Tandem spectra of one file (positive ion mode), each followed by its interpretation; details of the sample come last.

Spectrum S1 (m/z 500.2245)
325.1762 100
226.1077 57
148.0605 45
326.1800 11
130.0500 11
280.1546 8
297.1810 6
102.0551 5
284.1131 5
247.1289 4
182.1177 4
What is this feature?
Candidate ion formulas, none certain: C22H34N3O10+, score 0.48. Low-mass fragments fit 148.0605 C5H10NO4+, 130.0500 C5H8NO3+, 102.0551 C4H8NO2+. RT = 3.8 min

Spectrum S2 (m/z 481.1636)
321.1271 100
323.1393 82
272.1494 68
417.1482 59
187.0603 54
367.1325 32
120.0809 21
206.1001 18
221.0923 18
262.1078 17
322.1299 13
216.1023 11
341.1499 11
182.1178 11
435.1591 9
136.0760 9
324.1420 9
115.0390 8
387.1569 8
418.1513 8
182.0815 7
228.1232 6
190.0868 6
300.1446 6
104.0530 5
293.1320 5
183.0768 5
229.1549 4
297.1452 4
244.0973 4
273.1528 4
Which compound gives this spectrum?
C22H29N2O8S+; most likely C22H28N2O8S as [M+H]+. No structure assigned. (p = 0.90). RT = 3.8 min.
Peak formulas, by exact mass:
  435.1591: C21H27N2O6S+ loss of CH2O2
  417.1482: C21H25N2O5S+ loss of CH2O2 + H2O
  387.1569: C20H23N2O6+ loss of C2H6O2S
  367.1325: C17H23N2O5S+ loss of C5H6O3
  341.1499: C19H21N2O4+ loss of C3H8O4S
  323.1393: C19H19N2O3+ loss of C3H10O5S
  321.1271: C16H21N2O3S+ loss of C6H8O5
  300.1446: C14H22NO6+ loss of C8H7NO2S
  297.1452: C14H21N2O5+ loss of C8H8O3S
  293.1320: C15H21N2O2S+ loss of C7H8O6
  272.1494: C13H22NO5+
  262.1078: C14H16NO4+
  244.0973: C14H14NO3+
  229.1549: C11H21N2O3+
  228.1232: C11H18NO4+
  221.0923: C11H13N2O3+
  216.1023: C13H14NO2+
  206.1001: C12H16NS+
  190.0868: C11H12NO2+
  187.0603: C8H11O5+
  183.0768: C8H11N2O3+
  182.1178: C10H16NO2+
  182.0815: C9H12NO3+
  136.0760: C8H10NO+
  115.0390: C5H7O3+
  104.0530: C4H10NS+

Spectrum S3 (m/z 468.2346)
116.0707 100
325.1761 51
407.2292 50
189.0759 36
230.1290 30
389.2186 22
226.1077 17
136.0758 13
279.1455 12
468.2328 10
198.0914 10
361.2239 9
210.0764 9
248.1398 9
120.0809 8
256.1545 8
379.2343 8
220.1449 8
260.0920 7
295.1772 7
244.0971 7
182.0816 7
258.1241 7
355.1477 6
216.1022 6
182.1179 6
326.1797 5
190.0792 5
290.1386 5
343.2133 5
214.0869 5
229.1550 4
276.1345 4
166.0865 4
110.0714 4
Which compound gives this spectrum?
C22H34N3O8+; most likely C22H33N3O8 as [M+H]+. No structure assigned. This scan alone may not settle the call. (p = 0.78). RT = 4.0 min.
Peak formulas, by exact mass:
  468.2328: precursor
  325.1761: C16H25N2O5+ loss of C6H9NO3
  290.1386: C16H20NO4+ loss of C6H14N2O4
  276.1345: C14H18N3O3+ loss of C8H16O5
  260.0920: C14H14NO4+
  258.1241: C14H16N3O2+
  256.1545: C13H22NO4+
  248.1398: C13H18N3O2+
  244.0971: C14H14NO3+
  230.1290: C13H16N3O+
  229.1550: C11H21N2O3+
  226.1077: C11H16NO4+
  220.1449: C12H18N3O+
  216.1022: C13H14NO2+
  214.0869: C13H12NO2+
  210.0764: C10H12NO4+
  198.0914: C13H12NO+
  189.0759: C8H13O5+
  182.1179: C10H16NO2+
  182.0816: C9H12NO3+
  166.0865: C9H12NO2+
  136.0758: C8H10NO+
  116.0707: C5H10NO2+
  110.0714: C5H8N3+

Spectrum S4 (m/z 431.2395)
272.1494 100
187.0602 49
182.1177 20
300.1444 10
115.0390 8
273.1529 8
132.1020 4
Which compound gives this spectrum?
C20H35N2O8+; most likely C20H34N2O8 as [M+H]+. No structure assigned. (p = 0.74). RT = 4.3 min.
Peak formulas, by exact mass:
  300.1444: C14H22NO6+ loss of C6H13NO2
  272.1494: C13H22NO5+ loss of C7H13NO3
  187.0602: C8H11O5+
  182.1177: C10H16NO2+
  132.1020: C6H14NO2+
  115.0390: C5H7O3+

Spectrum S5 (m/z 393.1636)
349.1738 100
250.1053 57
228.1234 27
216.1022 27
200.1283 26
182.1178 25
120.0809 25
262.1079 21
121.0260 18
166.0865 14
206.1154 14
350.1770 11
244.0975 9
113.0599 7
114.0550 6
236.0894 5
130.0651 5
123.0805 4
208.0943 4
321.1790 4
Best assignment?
Ion formula probably C17H26N2NaO7+. This ion alone may not settle the call. (p = 0.59). RT = 4.2 min.
Peak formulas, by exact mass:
  349.1738: C16H26N2NaO5+ loss of CO2
  321.1790: C15H26N2NaO4+ loss of C2O3
  262.1079: C14H16NO4+ loss of C3H10NNaO3
  250.1053: C11H17NNaO4+ loss of C6H9NO3
  244.0975: C14H14NO3+ loss of C3H12NNaO4
  236.0894: C10H15NNaO4+ loss of C7H11NO3
  228.1234: C11H18NO4+ loss of C6H8NNaO3
  216.1022: C13H14NO2+ loss of C4H12NNaO5
  208.0943: C9H15NNaO3+ loss of C8H11NO4
  206.1154: C10H17NNaO2+ loss of C7H9NO5
  200.1283: C10H18NO3+ loss of C7H8NNaO4
  182.1178: C10H16NO2+
  166.0865: C9H12NO2+
  130.0651: C9H8N+
  123.0805: C8H11O+
  121.0260: C5H6NaO2+
  114.0550: C5H8NO2+
  113.0599: C6H9O2+

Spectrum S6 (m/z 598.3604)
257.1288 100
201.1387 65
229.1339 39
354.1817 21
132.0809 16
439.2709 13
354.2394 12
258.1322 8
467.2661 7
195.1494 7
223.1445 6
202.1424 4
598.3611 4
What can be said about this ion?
C32H48N5O6+; most likely C32H47N5O6 as [M+H]+. No structure assigned. Likely class: Carboxylic acids and derivatives. (p = 0.79). RT = 4.2 min.
Peak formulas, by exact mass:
  598.3611: precursor
  467.2661: C26H35N4O4+ loss of C6H13NO2
  439.2709: C25H35N4O3+ loss of C7H13NO3
  354.2394: C18H32N3O4+
  354.1817: C20H24N3O3+
  257.1288: C15H17N2O2+
  229.1339: C14H17N2O+
  223.1445: C12H19N2O2+
  201.1387: C13H17N2+
  195.1494: C11H19N2O+
  132.0809: C9H10N+

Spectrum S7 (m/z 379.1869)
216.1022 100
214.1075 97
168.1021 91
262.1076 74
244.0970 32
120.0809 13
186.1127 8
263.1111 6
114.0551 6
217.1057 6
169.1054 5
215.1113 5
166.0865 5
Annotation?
C19H27N2O6+; most likely C19H26N2O6 as [M+H]+. No structure assigned. Likely class: Carboxylic acids and derivatives. (p = 0.87). RT = 4.2 min.
Peak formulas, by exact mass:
  262.1076: C14H16NO4+ loss of C5H11NO2
  244.0970: C14H14NO3+ loss of C5H13NO3
  216.1022: C13H14NO2+ loss of C6H13NO4
  214.1075: C10H16NO4+ loss of C9H11NO2
  186.1127: C9H16NO3+ loss of C10H11NO3
  168.1021: C9H14NO2+
  166.0865: C9H12NO2+
  114.0551: C5H8NO2+

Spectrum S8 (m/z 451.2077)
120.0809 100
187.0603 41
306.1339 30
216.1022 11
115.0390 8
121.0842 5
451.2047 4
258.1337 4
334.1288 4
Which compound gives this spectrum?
C22H31N2O8+; most likely C22H30N2O8 as [M+H]+. No structure assigned. Likely class: Carboxylic acids and derivatives. This scan alone may not settle the call. (p = 0.92). RT = 4.2 min.
Peak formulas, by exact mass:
  451.2047: precursor
  334.1288: C17H20NO6+ loss of C5H11NO2
  306.1339: C16H20NO5+ loss of C6H11NO3
  258.1337: C12H20NO5+ loss of C10H11NO3
  216.1022: C13H14NO2+
  187.0603: C8H11O5+
  115.0390: C5H7O3+

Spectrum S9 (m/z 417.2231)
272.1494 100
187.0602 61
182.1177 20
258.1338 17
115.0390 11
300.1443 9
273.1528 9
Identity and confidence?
C19H33N2O8+; most likely C19H32N2O8 as [M+H]+. No structure assigned. (p = 0.89). RT = 3.9 min.
Peak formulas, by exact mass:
  300.1443: C14H22NO6+ loss of C5H11NO2
  272.1494: C13H22NO5+ loss of C6H11NO3
  258.1338: C12H20NO5+ loss of C7H13NO3
  187.0602: C8H11O5+
  182.1177: C10H16NO2+
  115.0390: C5H7O3+

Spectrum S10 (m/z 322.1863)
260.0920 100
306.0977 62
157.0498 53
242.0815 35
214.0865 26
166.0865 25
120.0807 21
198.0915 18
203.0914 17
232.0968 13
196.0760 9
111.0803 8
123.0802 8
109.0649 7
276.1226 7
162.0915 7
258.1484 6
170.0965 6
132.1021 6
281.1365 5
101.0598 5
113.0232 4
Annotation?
Ion formula C14H28NO7+; adduct and structure open. This scan alone may not settle the call. Some main peaks are unassigned, so the spectrum may be mixed. RT = 4.3 min

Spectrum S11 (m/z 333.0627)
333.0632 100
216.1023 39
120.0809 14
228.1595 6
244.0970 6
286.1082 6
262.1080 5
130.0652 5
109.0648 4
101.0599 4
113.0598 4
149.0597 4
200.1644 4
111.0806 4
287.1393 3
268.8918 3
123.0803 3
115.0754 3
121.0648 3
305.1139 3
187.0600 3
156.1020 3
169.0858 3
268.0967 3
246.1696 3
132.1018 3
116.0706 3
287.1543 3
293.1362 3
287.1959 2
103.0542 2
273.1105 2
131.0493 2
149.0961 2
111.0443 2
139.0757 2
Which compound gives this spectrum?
Ion formula C12H14N4NaO4S+; adduct and structure open. This ion alone may not settle the call. RT = 3.9 min

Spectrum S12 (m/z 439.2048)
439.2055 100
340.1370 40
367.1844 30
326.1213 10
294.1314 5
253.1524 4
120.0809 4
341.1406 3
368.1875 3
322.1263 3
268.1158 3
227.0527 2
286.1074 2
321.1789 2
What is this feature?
C19H32N2NaO8+; most likely C19H32N2O8 as [M+Na]+. No structure assigned. This ion alone may not settle the call. (p = 0.83). RT = 3.9 min.
Peak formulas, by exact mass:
  439.2055: precursor
  367.1844: C16H28N2NaO6+ loss of C3H4O2
  340.1370: C14H23NNaO7+ loss of C5H9NO
  326.1213: C13H21NNaO7+ loss of C6H11NO
  322.1263: C14H21NNaO6+ loss of C5H11NO2
  321.1789: C15H26N2NaO4+ loss of C4H6O4
  294.1314: C13H21NNaO5+ loss of C6H11NO3
  286.1074: C16H16NO4+ loss of C3H16NNaO4
  268.1158: C11H19NNaO5+ loss of C8H13NO3
  253.1524: C11H22N2NaO3+ loss of C8H10O5
  227.0527: C8H12NaO6+

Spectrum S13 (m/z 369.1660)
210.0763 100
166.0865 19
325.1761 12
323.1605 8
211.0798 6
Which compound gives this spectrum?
C17H25N2O7+; most likely C17H24N2O7 as [M+H]+. No structure assigned. (p = 0.89). RT = 4.0 min.
Peak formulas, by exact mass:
  325.1761: C16H25N2O5+ loss of CO2
  323.1605: C16H23N2O5+ loss of CH2O2
  210.0763: C10H12NO4+ loss of C7H13NO3
  166.0865: C9H12NO2+

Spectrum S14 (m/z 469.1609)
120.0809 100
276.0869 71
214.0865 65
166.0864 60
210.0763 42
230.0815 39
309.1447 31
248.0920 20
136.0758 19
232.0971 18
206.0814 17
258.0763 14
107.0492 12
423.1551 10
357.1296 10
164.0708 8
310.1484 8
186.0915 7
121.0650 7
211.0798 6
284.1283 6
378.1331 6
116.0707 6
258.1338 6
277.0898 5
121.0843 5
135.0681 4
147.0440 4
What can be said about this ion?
Candidate ion formulas, none certain: C24H25N2O8+, score 0.86. If C24H25N2O8+: main product ions: 423.1551 C23H23N2O6+, 378.1331 C22H20NO5+, 284.1283 C17H18NO3+, 276.0869 C14H14NO5+, 258.0763 C14H12NO4+, 248.0920 C13H14NO4+, 232.0971 C13H14NO3+, 230.0815 C13H12NO3+, 214.0865 C13H12NO2+, 210.0763 C10H12NO4+, 206.0814 C11H12NO3+, 186.0915 C12H12NO+, 166.0864 C9H12NO2+, 164.0708 C9H10NO2+, 147.0440 C9H7O2+, 136.0758 C8H10NO+, 121.0650 C8H9O+, 116.0707 C5H10NO2+, 107.0492 C7H7O+. Precursor loses CH2O2 to 423.1551. RT = 4.2 min

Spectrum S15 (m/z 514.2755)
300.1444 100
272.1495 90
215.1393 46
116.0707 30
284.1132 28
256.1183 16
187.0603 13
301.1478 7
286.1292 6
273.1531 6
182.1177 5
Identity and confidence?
Candidate ion formulas, none certain: C24H40N3O9+, score 0.19. Low-mass fragments fit 116.0707 C5H10NO2+. RT = 4.0 min

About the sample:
Species: Streptomyces sp. BK438
MS platform: Q Exactive
Material: culture supernatant
Method: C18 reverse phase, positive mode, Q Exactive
Strain: Streptomyces sp. BK438
Extract: methanol-water (1:1)
Medium: R2A
Project: Populus trees 153 microbial isolates
Repository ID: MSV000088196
